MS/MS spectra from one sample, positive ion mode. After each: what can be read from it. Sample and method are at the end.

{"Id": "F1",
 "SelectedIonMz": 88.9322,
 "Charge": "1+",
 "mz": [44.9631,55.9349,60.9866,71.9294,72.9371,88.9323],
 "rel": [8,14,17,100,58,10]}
Reads as inorganic or metal-containing ion.

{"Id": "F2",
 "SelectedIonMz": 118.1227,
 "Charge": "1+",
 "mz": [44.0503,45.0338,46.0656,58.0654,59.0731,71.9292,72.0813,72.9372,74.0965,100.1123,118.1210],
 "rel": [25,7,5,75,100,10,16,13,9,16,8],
 "assignment": ["C2H6N+","C2H5O+","C2H8N+","C3H8N+","","","C4H10N+","","C4H12N+","C6H14N+","C6H16NO+ (precursor)"]}
Likely N,N-Diethylethanolamine, CCN(CC)CCO (C6H15NO, [M+H]+). Likely class: Organonitrogen compounds.
Chance of each structure for C6H15NO [M+H]+: N,N-Diethylethanolamine, CCN(CC)CCO: 0.79 | other: 0.21

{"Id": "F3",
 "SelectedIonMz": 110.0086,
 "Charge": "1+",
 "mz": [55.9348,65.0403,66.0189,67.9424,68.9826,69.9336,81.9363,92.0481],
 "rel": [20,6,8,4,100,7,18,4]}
Reads as inorganic or metal-containing ion.

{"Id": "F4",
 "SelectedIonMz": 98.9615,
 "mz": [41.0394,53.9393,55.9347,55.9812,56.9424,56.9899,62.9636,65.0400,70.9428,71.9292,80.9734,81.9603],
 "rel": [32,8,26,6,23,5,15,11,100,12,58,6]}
Reads as inorganic or metal-containing ion.

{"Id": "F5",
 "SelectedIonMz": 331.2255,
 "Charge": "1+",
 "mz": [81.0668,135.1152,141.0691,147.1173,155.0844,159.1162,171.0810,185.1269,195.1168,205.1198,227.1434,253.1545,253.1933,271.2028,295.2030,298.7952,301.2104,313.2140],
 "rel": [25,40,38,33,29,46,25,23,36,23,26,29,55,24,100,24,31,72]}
Mass differences fit H2O to 313.2140, 2 H2O to 295.2030, C2H4O2 to 271.2028. By mass alone: 159.1162 C12H15+, 141.0691 C11H9+.

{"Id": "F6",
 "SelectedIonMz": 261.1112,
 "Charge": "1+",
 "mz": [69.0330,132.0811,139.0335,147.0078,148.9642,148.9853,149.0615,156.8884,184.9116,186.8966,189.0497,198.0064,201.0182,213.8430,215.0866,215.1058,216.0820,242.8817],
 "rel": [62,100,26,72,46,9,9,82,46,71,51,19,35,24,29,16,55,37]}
Mass differences fit CH2O2 to 215.1058. By mass alone: 132.0811 C9H10N+.

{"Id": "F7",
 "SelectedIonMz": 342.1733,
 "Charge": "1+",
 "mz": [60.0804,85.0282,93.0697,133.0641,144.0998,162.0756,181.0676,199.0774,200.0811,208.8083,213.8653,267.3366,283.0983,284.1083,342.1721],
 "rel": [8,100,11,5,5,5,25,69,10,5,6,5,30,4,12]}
Mass differences fit C3H9N to 283.0983. By mass alone: 93.0697 C7H9+, 85.0282 C4H5O2+, 60.0804 C3H10N+.

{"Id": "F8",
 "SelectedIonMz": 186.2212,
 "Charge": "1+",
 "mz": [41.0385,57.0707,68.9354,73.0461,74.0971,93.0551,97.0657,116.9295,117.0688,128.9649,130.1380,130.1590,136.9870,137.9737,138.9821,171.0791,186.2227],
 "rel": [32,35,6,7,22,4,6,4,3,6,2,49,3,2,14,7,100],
 "assignment": ["C3H5+","C4H9+","","","C4H12N+","","","","","","","C8H20N+","","","","","C12H28N+ (precursor)"]}
Best ion formula, uncertain: C12H28N+. This spectrum alone may not be enough to confirm it.

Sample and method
Species: Homo sapiens
MS platform: 6545 Q-TOF LC/MS
Data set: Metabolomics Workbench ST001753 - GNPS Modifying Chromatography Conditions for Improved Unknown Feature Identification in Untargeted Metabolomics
